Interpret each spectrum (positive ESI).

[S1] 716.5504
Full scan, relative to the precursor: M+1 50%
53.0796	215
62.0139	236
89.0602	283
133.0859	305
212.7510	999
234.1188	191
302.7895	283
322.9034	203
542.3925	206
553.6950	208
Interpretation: Unassigned. RT = 7.3 min Collision energy 30.

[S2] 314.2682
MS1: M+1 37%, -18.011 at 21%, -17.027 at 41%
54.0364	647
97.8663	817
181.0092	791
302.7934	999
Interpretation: Tentative composition C18H36NO3+. A better scan would help confirm this. Much of the strong signal is not assigned to this ion. RT = 7.3 min Collision energy 30.

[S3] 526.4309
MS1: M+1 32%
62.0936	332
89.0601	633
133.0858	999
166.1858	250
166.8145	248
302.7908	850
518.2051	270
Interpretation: Unknown. RT = 7.3 min Collision energy 30.

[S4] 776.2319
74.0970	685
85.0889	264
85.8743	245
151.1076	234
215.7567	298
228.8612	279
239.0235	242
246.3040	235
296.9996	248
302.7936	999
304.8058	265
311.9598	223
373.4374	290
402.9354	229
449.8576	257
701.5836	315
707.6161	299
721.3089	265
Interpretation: Not annotated. The spectrum may be mixed. RT = 7.3 min Collision energy 30.

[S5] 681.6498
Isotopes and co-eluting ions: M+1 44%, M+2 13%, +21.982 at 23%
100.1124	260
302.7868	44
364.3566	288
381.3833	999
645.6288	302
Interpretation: Ion formula C42H85N2O4+; adduct and structure open. RT = 7.3 min Collision energy 30.

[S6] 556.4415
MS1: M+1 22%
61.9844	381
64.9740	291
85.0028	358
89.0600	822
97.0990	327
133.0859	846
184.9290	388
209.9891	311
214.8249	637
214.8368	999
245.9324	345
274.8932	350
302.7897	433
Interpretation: C28H62NO9+; most likely C28H58O9 as [M+NH4]+. No structure assigned. Much of the strong signal is not assigned to this ion. RT = 7.3 min Collision energy 30.

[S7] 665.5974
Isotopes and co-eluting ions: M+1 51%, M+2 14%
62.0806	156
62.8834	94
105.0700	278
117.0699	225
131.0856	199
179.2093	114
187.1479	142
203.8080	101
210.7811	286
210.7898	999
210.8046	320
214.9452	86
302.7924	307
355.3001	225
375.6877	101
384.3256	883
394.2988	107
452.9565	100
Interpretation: Not annotated. RT = 7.3 min Collision energy 30.

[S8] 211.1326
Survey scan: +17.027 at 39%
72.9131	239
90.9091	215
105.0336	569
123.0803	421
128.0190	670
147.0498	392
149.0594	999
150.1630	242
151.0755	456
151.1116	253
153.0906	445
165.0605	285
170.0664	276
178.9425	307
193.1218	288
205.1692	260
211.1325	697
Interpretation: Tentative composition C12H19O3+. Estimated probability 0.90. RT = 7.3 min Collision energy 30.
Peak assignments: 105.0336 = C7H5O+; 123.0803 = C8H11O+ (C4H8O2 lost); 149.0594 = C9H9O2+ (C3H10O lost); 151.0755 = C9H11O2+ (C3H8O lost); 151.1116 = C10H15O+ (C2H4O2 lost); 153.0906 = C9H13O2+ (C3H6O lost); 193.1218 = C12H17O2+ (H2O lost); 211.1325 = C12H19O3+ (precursor)

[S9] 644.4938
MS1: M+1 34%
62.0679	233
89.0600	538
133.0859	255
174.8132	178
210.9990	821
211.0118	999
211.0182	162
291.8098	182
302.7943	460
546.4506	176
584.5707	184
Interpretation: No confident match or formula. RT = 7.3 min Collision energy 30.

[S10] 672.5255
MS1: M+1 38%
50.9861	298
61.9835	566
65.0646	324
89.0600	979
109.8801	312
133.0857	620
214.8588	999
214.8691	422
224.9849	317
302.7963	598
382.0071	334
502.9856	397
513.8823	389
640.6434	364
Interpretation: Reads as inorganic or metal-containing ion. Estimated probability 0.65. RT = 7.3 min Collision energy 30.

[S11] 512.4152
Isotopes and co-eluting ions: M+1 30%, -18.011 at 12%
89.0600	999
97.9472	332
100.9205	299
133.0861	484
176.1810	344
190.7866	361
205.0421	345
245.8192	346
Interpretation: Tentative composition C26H58NO8+. Much of the strong signal is not assigned to this ion. RT = 7.3 min Collision energy 30.

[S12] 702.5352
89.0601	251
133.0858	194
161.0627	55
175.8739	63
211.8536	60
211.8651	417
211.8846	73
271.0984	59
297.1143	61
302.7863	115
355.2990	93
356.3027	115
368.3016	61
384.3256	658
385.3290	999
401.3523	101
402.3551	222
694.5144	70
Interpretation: Unassigned. The spectrum may be mixed. RT = 7.3 min Collision energy 30.

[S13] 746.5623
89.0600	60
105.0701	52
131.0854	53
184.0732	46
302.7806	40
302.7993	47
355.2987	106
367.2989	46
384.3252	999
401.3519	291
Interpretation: No annotation. The spectrum may be mixed. RT = 7.3 min Collision energy 30.

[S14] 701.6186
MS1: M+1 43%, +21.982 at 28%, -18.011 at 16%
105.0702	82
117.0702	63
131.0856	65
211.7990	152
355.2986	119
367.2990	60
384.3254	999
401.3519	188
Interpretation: Tentative composition C44H81N2O4+. RT = 7.3 min Collision energy 30.

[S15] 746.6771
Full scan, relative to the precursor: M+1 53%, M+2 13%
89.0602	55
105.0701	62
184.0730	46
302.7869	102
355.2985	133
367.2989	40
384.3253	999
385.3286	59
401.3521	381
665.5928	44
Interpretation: No annotation. RT = 7.4 min Collision energy 30.

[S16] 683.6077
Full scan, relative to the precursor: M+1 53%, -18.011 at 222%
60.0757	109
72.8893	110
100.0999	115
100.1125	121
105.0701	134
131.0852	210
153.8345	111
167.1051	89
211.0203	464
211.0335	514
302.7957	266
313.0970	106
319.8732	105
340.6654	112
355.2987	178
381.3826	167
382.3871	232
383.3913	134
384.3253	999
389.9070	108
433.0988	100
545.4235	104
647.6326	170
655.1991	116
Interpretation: Mass differences fit HCl to 647.6326. RT = 7.4 min Collision energy 30.

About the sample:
MS platform: Thermo Q Exactive HF-X Orbitrap
Run type: pooled QC
Method: data-dependent MS2, positive mode
Sample: material: Hep3B Cells; chromatography: Reversed phase; Thermo Accucore C30 (150 x 2.1mm,2.6um)
Dataset: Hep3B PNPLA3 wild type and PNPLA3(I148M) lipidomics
